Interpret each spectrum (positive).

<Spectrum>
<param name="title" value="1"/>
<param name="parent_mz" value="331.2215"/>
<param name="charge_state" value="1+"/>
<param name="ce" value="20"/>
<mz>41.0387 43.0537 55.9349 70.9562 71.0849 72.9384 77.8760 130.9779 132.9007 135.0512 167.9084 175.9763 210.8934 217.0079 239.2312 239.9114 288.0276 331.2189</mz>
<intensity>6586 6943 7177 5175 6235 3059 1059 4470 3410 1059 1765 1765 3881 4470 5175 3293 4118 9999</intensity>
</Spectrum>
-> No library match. Formula: undetermined. Small ions: 71.0849 C5H11+, 43.0537 C3H7+, 41.0387 C3H5+. Eluted at 26.8 min.

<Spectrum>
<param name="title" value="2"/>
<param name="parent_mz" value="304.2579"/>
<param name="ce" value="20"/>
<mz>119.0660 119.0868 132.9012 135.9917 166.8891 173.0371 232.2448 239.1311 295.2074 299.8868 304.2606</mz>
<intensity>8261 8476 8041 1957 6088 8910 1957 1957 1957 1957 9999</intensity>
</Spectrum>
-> Ion formula probably C18H35NNaO+. Another ion of the same compound would help confirm this. Some main peaks are unassigned, so the spectrum may be mixed. Eluted at 26.8 min.

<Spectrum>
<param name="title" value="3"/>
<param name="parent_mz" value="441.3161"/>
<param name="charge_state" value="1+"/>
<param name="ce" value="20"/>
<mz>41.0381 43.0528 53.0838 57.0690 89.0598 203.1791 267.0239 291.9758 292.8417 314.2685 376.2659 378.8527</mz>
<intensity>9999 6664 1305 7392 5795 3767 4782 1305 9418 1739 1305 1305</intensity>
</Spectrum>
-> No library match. Formula: undetermined. Small ions: 57.0690 C4H9+, 41.0381 C3H5+. Eluted at 26.8 min.

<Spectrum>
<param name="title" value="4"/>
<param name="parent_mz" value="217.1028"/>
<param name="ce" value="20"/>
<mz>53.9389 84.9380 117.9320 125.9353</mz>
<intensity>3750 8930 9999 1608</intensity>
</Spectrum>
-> Reads as inorganic or metal-containing ion. A better scan would help confirm this. Eluted at 26.8 min.

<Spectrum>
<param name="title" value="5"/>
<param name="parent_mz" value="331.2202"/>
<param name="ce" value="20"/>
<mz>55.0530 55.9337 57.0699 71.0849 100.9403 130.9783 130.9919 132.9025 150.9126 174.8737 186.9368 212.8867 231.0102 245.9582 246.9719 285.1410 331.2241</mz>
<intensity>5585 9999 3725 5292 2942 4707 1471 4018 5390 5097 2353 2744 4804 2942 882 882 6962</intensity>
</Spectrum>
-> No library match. Formula: undetermined. Small ions: 71.0849 C5H11+, 57.0699 C4H9+. Eluted at 26.8 min.

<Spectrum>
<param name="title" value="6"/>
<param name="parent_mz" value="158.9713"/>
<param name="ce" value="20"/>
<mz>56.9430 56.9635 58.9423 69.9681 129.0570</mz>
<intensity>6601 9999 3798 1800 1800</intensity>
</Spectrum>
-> Reads as inorganic or metal-containing ion. Eluted at 26.8 min.

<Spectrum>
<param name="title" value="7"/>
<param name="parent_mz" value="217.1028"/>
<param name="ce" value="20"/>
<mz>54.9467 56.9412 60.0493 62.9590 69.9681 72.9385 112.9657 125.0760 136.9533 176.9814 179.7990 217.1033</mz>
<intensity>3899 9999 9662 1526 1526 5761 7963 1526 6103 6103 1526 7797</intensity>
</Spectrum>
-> Reads as inorganic or metal-containing ion. A better scan would help confirm this. Eluted at 26.8 min.

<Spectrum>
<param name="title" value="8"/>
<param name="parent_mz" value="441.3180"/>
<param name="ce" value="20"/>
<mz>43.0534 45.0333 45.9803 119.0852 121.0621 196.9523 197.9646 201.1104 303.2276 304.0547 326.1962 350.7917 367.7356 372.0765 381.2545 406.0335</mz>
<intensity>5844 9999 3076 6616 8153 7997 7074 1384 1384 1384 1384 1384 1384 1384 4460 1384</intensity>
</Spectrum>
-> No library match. Formula: undetermined. Small ions: 119.0852 C9H11+, 45.0333 C2H5O+, 43.0534 C3H7+. Eluted at 26.8 min.

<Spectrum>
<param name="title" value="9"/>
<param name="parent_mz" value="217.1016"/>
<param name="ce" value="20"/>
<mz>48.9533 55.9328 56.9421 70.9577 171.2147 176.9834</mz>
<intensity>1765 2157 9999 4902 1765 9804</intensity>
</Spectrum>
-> Reads as inorganic or metal-containing ion. A better scan would help confirm this. Eluted at 26.8 min.

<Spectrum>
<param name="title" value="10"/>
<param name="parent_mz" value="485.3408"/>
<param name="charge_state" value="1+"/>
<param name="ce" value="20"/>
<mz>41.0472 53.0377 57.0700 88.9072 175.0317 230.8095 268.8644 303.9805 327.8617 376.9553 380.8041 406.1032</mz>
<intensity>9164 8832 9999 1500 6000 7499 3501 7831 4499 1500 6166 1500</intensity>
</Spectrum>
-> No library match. Formula: undetermined. Small ions: 57.0700 C4H9+, 53.0377 C4H5+. Eluted at 26.8 min.

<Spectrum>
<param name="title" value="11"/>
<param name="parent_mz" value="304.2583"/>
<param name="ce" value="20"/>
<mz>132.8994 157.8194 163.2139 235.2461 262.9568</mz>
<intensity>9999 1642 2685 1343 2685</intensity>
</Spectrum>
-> Ion formula probably C18H35NNaO+. Another ion of the same compound would help confirm this. Some main peaks are unassigned, so the spectrum may be mixed. Eluted at 26.8 min.

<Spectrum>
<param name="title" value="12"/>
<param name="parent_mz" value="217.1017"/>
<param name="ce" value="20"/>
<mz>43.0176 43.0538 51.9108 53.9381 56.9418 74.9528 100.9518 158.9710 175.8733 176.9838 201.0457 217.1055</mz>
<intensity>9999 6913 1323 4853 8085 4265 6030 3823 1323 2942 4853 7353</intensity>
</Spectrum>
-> Reads as inorganic or metal-containing ion. A better scan would help confirm this. Eluted at 26.8 min.

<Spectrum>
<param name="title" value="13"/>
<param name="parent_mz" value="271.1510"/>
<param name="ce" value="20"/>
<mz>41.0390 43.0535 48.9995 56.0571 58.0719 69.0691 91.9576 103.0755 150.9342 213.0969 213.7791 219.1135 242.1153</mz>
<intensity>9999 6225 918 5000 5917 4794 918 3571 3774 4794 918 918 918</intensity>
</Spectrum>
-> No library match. Formula: undetermined. Small ions: 69.0691 C5H9+, 43.0535 C3H7+. Eluted at 26.8 min.

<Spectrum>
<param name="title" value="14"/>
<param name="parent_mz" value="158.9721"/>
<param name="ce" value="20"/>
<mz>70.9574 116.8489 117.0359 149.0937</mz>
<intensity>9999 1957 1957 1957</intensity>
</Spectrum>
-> Reads as inorganic or metal-containing ion. Eluted at 26.8 min.

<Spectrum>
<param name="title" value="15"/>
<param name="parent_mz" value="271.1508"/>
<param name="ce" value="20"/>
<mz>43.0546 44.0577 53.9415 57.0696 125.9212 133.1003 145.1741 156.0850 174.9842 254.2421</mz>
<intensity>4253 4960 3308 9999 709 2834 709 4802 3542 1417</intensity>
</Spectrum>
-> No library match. Formula: undetermined. Small ions: 133.1003 C10H13+, 57.0696 C4H9+. Eluted at 26.8 min.

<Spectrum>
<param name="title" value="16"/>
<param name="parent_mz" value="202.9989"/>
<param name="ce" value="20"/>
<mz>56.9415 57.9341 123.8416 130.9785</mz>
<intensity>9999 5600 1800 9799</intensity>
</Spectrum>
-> Reads as inorganic or metal-containing ion. Eluted at 26.8 min.

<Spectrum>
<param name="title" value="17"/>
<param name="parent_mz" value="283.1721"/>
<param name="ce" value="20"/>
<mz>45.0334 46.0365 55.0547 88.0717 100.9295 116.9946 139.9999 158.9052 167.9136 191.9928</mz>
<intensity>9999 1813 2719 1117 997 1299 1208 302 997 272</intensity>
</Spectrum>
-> Likely formula C12H26O7 ([M+H]+, ion C12H27O7+). A better scan would help confirm this. Eluted at 26.9 min.
Chance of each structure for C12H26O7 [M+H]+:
Hexaethylene glycol, OCCOCCOCCOCCOCCOCCO: 0.18
OCCOCC(CCO)(COCCO)COCCO: 0.08
none of these: 0.74
Peak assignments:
45.0334 C2H5O+
55.0547 C4H7+

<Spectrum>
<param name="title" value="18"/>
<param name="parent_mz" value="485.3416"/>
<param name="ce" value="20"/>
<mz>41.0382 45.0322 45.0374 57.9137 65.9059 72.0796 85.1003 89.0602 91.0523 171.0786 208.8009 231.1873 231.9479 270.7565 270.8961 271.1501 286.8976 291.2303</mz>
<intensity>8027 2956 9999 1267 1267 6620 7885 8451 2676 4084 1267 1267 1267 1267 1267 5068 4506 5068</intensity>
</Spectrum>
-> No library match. Formula: undetermined. Small ions: 85.1003 C6H13+, 41.0382 C3H5+. Eluted at 26.9 min.

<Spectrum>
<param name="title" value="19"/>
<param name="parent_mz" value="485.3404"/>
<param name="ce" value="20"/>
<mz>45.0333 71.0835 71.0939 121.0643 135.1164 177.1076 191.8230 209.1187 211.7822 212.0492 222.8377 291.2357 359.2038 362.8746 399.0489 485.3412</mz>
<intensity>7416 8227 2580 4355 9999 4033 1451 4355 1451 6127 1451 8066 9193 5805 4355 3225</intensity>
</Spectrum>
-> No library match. Formula: undetermined. Small ions: 121.0643 C8H9O+, 45.0333 C2H5O+. Eluted at 26.9 min.

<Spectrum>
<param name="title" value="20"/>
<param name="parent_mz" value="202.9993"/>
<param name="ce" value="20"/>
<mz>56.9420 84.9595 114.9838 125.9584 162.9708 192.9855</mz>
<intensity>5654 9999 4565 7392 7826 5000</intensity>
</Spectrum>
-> Reads as inorganic or metal-containing ion. Eluted at 26.9 min.

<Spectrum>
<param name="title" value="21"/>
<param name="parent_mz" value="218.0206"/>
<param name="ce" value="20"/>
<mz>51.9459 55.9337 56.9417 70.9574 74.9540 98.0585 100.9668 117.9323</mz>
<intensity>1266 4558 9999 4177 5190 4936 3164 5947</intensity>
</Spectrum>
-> Reads as inorganic or metal-containing ion. Eluted at 26.9 min.

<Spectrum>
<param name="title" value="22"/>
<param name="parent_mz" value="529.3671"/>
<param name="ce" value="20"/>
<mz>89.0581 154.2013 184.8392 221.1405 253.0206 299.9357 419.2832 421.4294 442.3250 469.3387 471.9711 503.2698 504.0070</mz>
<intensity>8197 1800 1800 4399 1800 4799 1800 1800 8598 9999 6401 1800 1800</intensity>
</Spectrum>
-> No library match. Tentative formulas, best first: C24H58N4O2PS2+, score 0.23. Eluted at 26.9 min.

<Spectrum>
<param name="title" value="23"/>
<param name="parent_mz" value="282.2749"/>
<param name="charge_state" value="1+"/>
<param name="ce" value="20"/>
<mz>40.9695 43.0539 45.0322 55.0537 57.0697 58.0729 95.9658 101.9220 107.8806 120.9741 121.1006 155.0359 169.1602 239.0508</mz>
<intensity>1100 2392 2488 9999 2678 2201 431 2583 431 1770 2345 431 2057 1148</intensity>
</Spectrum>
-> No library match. Formula: undetermined. Small ions: 57.0697 C4H9+, 55.0537 C4H7+, 43.0539 C3H7+. Eluted at 26.9 min.

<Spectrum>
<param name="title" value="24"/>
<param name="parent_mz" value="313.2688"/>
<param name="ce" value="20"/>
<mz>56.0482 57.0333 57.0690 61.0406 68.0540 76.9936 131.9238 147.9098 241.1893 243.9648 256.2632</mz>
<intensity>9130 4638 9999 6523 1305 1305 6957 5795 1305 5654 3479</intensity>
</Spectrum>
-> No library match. Formula: undetermined. Small ions: 57.0690 C4H9+, 57.0333 C3H5O+. Eluted at 26.9 min.

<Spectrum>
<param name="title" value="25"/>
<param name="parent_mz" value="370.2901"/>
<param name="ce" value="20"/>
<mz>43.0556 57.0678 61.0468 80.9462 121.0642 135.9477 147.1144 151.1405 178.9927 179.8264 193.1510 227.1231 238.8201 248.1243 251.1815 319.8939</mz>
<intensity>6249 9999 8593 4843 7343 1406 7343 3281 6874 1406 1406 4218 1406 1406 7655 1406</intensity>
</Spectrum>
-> Ion formula probably C21H40NO4+. A better scan would help confirm this. Some main peaks are unassigned, so the spectrum may be mixed. Eluted at 26.9 min.

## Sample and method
Organism: Homo sapiens
Acquired on: Bruker TIMS tof MS
Study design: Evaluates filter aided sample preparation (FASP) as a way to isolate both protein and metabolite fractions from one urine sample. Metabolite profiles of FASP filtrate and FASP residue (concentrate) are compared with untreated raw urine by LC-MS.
Extract: FASP residue (concentrate)
Material: urine
Run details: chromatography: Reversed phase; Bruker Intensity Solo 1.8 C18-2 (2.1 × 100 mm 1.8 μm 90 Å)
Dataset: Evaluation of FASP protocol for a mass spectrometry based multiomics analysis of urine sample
